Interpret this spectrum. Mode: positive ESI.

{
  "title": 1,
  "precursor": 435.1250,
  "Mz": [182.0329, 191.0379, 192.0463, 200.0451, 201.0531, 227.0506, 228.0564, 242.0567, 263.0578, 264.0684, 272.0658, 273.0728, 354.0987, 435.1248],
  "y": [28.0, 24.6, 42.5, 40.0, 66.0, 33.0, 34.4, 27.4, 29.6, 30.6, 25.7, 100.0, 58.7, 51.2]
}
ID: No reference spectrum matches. Candidate ion formulas, none certain: C20H24ClN4O3S+ (100% of fragment height). Precursor loses C6H10O5 to 273.0728. RT 0.3 min.

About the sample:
Species: Rattus norvegicus
Instrument: maXis
Material: feces
Method: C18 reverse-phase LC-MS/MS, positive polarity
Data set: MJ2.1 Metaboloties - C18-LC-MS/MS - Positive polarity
Tags: MJ2.1 metabolites
